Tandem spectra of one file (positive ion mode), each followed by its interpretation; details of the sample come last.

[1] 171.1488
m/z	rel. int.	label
55.0185	4
55.0549	30	C4H7+
72.0450	100	C3H6NO+ (loss of C6H13N)
83.0861	19	C6H11+ (loss of C3H8N2O)
84.0449	5	C4H6NO+ (loss of C5H13N)
87.0445	3
89.0714	46	C3H9N2O+ (loss of C6H10)
93.0371	4
96.0686	5
111.0079	3
171.1491	75	C9H19N2O+ (precursor)
Result: Ion C9H19N2O+, likely [M+H]+ of C9H18N2O; structure open. Estimated probability 0.85. Elutes at 2.0 min.
Possible structures for C9H18N2O [M+H]+ (probability): 3-Cyclohexyl-1,1-dimethylurea, CN(C)C(=O)NC1CCCCC1, p=0.36; other, p=0.64

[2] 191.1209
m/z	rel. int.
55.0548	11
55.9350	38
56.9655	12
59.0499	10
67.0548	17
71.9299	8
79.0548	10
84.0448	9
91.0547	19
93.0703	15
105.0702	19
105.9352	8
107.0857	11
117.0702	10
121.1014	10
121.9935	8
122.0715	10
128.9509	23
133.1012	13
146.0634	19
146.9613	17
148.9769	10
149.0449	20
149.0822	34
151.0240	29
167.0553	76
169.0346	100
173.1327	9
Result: Mass differences fit C2H7N to 146.0634. Small ions: 59.0499 C3H7O+, 55.0548 C4H7+. Elutes at 2.1 min.

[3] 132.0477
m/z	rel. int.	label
55.0549	16	C4H7+ (loss of CH3NOS)
61.0113	49	C2H5S+ (loss of C3H5NO)
68.0501	9	C4H6N+ (loss of CH4OS)
71.9909	88	C2H2NS+ (loss of C3H8O)
72.0450	3
76.0263	3
86.0606	3
86.0969	3
93.0370	3
94.0367	5
99.0037	3
122.0194	3
132.0478	100	C5H10NOS+ (precursor)
Result: Ion C5H10NOS+, likely [M+H]+ of C5H9NOS; structure open. Estimated probability 0.73. Elutes at 2.1 min.
Possible structures for C5H9NOS [M+H]+ (probability): 3-cyanopropyl-methyl-oxidosulfanium, C[S+]([O-])CCCC#N, p=0.19; other, p=0.81

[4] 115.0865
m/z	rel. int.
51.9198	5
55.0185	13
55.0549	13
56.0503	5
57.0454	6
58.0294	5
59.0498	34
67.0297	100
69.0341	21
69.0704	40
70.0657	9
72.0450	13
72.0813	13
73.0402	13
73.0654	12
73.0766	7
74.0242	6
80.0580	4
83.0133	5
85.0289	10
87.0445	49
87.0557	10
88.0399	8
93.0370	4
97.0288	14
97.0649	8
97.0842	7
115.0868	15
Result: Mass differences fit C2H4 to 87.0557, C3H6 to 73.0402, HNCO to 72.0813. Small ions: 87.0557 C3H7N2O+, 73.0766 C3H9N2+, 73.0654 C4H9O+, 73.0402 C2H5N2O+, 72.0813 C4H10N+, 72.0450 C3H6NO+, 70.0657 C4H8N+, 69.0704 C5H9+, 69.0341 C4H5O+, 59.0498 C3H7O+, 58.0294 C2H4NO+, 57.0454 C2H5N2+, 56.0503 C3H6N+, 55.0549 C4H7+, 55.0185 C3H3O+. Elutes at 2.1 min.

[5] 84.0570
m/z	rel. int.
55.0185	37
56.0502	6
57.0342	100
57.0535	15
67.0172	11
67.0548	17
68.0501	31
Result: Small ions: 67.0548 C5H7+, 57.0342 C3H5O+, 56.0502 C3H6N+, 55.0185 C3H3O+. Elutes at 2.1 min.

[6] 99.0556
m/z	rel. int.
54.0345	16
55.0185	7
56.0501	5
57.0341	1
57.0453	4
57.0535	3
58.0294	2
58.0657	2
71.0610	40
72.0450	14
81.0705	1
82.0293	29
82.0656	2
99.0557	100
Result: Mass differences fit NH3 to 82.0293, HCN to 72.0450, CO to 71.0610, CH3NO to 54.0345. Small ions: 82.0293 C4H4NO+, 72.0450 C3H6NO+, 71.0610 C3H7N2+, 57.0453 C2H5N2+, 56.0501 C3H6N+, 55.0185 C3H3O+, 54.0345 C3H4N+. Elutes at 2.1 min.

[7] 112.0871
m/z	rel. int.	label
67.0548	3
68.0501	3
69.0454	5	C3H5N2+ (loss of C2H5N)
69.0705	2
70.0293	2
70.0406	3
70.0657	68	C4H8N+ (loss of CH2N2)
71.0609	3	C3H7N2+ (loss of C2H3N)
84.0449	5
84.0561	5	C3H6N3+ (loss of C2H4)
84.0641	3
84.0812	6
112.0872	100	C5H10N3+ (precursor)
Result: Ion C5H10N3+, likely [M+H]+ of C5H9N3; structure open. Estimated probability 0.84. Elutes at 2.1 min.

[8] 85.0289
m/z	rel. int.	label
51.9020	1
53.9006	2
55.0185	8	C3H3O+ (loss of CH2O)
56.0500	3
56.9655	3
57.0341	26	C3H5O+ (loss of CO)
57.0535	4
57.0705	2
67.0172	3	C4H3O+ (loss of H2O)
67.0548	3
68.0250	2
68.0500	8
85.0289	100	C4H5O2+ (precursor)
Result: Ion C4H5O2+, likely [M+H]+ of C4H4O2; structure open. Estimated probability 0.85. Elutes at 2.1 min.
Possible structures for C4H4O2 [M+H]+ (probability): 2(5H)-Furanone, O=C1C=CCO1, p=0.19; other, p=0.81

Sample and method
Species: Arabidopsis thaliana
Instrument: Q Exactive
Preparation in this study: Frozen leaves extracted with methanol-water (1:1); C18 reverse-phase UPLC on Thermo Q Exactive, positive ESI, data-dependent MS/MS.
Sample metadata: treatment: wounding; method: C18 reverse phase, positive ESI, Q Exactive; setting: ambient light; material: leaves; extract: methanol-water (1:1); genotype: wild type (Col); time: 0 h after wounding
Study: Athaliana WT mutant 0-6h positive mode
